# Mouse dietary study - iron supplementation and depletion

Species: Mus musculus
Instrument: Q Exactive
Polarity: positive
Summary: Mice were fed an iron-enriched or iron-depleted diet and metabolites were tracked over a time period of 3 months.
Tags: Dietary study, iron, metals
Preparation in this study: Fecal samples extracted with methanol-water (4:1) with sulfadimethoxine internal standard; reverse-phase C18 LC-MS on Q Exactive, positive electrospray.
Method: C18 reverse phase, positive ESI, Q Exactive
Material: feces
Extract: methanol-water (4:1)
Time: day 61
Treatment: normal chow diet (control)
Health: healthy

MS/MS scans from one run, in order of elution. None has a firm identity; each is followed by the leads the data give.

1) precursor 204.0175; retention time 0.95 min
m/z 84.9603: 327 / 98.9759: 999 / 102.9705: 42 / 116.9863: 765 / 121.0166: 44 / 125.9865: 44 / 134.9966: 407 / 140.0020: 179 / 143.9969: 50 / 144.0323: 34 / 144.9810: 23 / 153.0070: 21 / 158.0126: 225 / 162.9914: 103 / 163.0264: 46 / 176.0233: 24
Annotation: Probably not a sample metabolite as such: calcium adduct ion, CaC5H10NO5+. (p = 0.88)

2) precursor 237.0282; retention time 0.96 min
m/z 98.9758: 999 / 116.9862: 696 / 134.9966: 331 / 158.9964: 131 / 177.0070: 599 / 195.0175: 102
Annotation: Probably not a sample metabolite as such: calcium adduct ion, CaC7H12NO4Na+. (p = 0.77)

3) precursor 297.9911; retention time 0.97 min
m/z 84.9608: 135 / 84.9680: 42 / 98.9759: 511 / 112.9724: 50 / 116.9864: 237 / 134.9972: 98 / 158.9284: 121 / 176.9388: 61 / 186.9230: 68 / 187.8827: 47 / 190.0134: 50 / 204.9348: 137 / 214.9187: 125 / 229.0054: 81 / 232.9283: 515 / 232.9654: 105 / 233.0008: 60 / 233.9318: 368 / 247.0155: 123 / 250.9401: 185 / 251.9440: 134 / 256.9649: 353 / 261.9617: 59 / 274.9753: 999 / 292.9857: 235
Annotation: Reads as inorganic or metal-containing ion. (p = 0.80)

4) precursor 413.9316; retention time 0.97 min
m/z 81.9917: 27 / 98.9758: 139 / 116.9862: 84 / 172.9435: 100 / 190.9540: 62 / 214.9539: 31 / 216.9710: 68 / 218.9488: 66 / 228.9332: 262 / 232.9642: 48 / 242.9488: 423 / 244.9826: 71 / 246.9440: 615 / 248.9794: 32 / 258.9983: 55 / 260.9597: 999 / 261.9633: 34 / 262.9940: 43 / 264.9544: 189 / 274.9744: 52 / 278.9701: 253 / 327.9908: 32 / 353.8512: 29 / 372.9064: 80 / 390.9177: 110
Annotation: Reads as inorganic or metal-containing ion. (p = 0.80)

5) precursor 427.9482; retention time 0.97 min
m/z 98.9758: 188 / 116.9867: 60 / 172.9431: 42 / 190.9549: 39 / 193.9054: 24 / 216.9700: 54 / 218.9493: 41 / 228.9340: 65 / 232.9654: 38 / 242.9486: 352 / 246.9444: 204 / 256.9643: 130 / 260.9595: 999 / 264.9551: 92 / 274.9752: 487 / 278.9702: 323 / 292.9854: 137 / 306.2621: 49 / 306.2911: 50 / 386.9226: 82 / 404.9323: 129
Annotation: Reads as inorganic or metal-containing ion. (p = 0.80)

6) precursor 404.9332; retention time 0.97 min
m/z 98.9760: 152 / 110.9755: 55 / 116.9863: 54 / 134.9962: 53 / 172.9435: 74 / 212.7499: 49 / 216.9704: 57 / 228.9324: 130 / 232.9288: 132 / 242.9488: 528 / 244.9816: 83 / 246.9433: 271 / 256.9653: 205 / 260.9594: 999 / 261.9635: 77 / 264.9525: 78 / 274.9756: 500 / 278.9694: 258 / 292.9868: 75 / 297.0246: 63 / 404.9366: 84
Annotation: Reads as inorganic or metal-containing ion. (p = 0.65)

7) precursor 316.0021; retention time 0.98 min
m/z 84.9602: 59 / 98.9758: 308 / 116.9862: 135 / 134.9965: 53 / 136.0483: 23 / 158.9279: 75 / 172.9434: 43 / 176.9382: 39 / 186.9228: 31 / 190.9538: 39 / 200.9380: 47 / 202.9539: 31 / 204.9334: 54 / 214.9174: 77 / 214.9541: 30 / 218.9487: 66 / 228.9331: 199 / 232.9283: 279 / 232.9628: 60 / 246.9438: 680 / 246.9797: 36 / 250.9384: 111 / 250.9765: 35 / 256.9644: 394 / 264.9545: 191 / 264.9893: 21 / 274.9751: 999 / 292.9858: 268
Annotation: Reads as inorganic or metal-containing ion. (p = 0.80)

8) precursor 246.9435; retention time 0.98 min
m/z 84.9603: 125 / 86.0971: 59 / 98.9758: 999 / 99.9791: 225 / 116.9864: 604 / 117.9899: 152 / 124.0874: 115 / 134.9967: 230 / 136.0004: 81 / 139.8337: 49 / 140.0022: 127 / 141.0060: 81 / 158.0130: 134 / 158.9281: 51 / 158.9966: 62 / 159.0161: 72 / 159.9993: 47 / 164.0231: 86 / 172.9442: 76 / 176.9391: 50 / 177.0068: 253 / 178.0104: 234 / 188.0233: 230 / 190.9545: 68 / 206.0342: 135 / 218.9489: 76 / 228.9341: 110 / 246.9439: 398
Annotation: Neutral losses: H2O to 228.9341.

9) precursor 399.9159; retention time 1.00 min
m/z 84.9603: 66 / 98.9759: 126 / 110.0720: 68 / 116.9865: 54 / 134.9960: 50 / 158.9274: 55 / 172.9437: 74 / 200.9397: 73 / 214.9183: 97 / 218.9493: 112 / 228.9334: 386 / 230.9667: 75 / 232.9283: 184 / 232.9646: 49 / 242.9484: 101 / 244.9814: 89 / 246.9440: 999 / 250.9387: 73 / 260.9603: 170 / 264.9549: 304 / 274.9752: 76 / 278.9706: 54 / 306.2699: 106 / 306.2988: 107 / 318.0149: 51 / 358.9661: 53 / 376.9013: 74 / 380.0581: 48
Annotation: Reads as inorganic or metal-containing ion. (p = 0.65)

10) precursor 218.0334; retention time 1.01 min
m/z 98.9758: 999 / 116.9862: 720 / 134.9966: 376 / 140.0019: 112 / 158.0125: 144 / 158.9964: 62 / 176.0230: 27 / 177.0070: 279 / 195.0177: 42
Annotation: Reads as inorganic or metal-containing ion. (p = 0.80)

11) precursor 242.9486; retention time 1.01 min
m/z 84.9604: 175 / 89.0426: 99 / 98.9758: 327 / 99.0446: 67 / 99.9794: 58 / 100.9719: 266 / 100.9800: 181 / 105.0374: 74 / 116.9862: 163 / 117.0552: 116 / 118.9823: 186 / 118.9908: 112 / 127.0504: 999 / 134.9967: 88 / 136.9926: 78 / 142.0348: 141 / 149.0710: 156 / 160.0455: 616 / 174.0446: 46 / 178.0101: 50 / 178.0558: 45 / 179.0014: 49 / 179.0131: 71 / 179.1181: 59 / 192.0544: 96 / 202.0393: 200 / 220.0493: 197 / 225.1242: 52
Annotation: Unassigned.

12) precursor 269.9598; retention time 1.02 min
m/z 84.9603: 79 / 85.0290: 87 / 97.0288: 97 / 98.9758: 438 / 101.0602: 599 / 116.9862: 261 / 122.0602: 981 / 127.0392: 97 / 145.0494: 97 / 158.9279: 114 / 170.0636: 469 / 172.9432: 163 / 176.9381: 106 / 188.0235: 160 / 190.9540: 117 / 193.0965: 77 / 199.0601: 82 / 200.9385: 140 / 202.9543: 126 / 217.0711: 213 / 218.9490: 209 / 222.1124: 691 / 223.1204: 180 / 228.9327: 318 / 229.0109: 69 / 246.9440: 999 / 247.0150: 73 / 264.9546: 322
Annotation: Reads as inorganic or metal-containing ion. This scan alone may not settle the call. (p = 0.76)

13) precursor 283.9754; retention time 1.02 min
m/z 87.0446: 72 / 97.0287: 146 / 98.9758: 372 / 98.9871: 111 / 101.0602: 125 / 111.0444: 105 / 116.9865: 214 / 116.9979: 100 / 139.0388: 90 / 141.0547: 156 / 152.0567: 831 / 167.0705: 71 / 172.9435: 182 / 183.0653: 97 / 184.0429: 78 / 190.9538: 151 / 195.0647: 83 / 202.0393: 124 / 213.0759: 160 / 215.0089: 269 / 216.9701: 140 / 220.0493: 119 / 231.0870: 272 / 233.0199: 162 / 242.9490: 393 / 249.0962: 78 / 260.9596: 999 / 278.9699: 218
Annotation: Reads as metal adduct ion. (p = 0.55)

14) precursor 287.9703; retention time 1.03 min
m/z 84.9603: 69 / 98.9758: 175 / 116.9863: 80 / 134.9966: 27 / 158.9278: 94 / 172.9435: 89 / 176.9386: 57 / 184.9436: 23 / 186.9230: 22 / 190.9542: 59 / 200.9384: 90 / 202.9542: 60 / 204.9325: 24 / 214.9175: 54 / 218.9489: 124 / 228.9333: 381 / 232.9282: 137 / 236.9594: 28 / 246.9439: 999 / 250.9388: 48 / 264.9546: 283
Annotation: Reads as inorganic or metal-containing ion. (p = 0.80)

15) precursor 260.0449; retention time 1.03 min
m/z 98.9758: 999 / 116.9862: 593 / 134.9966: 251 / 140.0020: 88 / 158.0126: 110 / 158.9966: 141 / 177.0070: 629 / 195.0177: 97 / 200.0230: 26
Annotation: Probably not a sample metabolite as such: calcium adduct ion, CaC8H14NO6+. (p = 0.83)

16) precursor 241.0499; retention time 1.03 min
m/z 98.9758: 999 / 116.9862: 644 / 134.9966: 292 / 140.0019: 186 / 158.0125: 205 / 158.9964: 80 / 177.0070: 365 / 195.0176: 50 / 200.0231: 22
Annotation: Probably not a sample metabolite as such: calcium adduct ion, CaC8H13N2O4+. (p = 0.88)

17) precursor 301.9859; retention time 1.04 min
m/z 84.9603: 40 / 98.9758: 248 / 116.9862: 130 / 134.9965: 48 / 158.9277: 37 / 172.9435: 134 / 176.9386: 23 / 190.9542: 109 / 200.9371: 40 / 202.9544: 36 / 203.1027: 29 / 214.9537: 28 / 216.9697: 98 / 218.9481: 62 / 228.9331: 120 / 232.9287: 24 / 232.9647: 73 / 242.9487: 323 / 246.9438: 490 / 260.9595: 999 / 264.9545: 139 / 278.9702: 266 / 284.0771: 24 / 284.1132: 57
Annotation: Reads as inorganic or metal-containing ion. (p = 0.80)

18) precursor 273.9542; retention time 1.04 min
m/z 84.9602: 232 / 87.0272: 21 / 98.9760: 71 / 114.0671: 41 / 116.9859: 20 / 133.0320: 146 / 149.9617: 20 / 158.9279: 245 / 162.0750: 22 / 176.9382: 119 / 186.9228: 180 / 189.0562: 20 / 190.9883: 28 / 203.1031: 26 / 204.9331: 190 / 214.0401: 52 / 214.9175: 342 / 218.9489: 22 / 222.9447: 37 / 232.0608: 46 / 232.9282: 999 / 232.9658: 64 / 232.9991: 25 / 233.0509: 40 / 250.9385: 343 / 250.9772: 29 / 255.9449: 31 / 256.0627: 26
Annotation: Reads as inorganic or metal-containing ion. (p = 0.80)

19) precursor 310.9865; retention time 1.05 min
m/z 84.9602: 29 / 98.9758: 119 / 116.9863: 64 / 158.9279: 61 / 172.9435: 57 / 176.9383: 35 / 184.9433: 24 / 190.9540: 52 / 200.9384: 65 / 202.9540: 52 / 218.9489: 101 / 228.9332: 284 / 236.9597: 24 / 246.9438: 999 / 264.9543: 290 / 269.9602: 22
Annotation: Reads as inorganic or metal-containing ion. (p = 0.80)
